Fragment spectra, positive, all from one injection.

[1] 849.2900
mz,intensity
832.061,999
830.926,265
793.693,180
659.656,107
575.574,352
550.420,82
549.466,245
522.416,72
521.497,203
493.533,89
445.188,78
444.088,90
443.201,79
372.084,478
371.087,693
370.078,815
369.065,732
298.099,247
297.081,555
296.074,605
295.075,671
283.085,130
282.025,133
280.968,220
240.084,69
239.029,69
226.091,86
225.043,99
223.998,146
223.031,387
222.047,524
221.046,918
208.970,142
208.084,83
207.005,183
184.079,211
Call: Reads as siloxane background ion. A better scan would help confirm this. Estimated probability 0.93. RT = 4052 s

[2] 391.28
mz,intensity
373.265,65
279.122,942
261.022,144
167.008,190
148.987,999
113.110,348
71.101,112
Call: Reads as siloxane background ion. A better scan would help confirm this. Estimated probability 0.82. RT = 4153 s

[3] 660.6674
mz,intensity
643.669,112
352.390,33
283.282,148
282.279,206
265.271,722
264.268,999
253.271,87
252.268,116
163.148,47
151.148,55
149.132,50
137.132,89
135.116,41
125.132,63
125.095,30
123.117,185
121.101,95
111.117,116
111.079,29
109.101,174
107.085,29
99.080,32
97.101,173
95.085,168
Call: Low-mass fragments fit 151.148 C11H19+, 149.132 C11H17+, 137.132 C10H17+, 125.132 C9H17+, 123.117 C9H15+, 121.101 C9H13+, 111.117 C8H15+, 109.101 C8H13+, 97.101 C7H13+, 95.085 C7H11+. RT = 4094 s

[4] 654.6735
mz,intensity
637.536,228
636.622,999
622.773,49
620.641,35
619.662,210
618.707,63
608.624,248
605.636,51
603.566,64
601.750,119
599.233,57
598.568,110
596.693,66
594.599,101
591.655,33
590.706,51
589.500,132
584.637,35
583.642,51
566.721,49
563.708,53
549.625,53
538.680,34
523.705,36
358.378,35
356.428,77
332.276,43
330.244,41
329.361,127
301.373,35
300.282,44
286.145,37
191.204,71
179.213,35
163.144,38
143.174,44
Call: Reads as inorganic or metal-containing ion. Estimated probability 0.65. RT = 4099 s

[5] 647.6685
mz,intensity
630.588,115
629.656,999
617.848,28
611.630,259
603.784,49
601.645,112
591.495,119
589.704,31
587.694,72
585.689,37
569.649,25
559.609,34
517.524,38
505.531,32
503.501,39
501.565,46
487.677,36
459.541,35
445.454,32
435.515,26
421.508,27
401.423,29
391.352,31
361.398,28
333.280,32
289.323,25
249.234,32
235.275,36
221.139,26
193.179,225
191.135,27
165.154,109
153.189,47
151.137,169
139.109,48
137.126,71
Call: No annotation. RT = 3878 s

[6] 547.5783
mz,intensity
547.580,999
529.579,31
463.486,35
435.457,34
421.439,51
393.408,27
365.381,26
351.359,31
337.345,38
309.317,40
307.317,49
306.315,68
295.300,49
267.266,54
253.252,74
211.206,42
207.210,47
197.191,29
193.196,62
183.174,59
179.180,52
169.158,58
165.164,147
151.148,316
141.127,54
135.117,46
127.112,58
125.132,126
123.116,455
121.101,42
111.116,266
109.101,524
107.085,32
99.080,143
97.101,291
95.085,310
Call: Low-mass fragments fit 169.158 C11H21O+, 165.164 C12H21+, 151.148 C11H19+, 141.127 C9H17O+, 135.117 C10H15+, 127.112 C8H15O+, 125.132 C9H17+, 123.116 C9H15+, 121.101 C9H13+, 111.116 C8H15+, 109.101 C8H13+, 107.085 C8H11+, 97.101 C7H13+, 95.085 C7H11+. RT = 4093 s

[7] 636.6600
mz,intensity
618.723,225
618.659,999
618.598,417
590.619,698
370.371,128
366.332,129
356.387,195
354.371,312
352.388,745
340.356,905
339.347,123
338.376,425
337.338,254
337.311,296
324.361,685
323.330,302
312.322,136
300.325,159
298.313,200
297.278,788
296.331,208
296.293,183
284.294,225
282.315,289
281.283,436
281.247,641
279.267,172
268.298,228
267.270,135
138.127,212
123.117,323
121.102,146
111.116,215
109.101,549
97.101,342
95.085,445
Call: Low-mass fragments fit 138.127 C9H16N+, 123.117 C9H15+, 121.102 C9H13+, 111.116 C8H15+, 109.101 C8H13+, 97.101 C7H13+, 95.085 C7H11+. RT = 4042 s

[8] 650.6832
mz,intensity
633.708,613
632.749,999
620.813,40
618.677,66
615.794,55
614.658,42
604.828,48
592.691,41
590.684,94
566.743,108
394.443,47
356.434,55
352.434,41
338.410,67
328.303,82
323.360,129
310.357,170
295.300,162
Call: Reads as inorganic or metal-containing ion. Estimated probability 0.65. RT = 4082 s

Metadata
Species: Homo sapiens
MS platform: LTQ Orbitrap Velos
Study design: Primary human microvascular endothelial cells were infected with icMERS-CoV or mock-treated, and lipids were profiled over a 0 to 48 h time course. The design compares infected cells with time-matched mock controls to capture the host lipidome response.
Run details: extract: MPLEx chloroform phase (lipids); method: lipidomics, positive mode, HSS T3 column, LTQ Orbitrap Velos; treatment: mock infection; time: 36 h; material: primary human microvascular endothelial cells
Dataset: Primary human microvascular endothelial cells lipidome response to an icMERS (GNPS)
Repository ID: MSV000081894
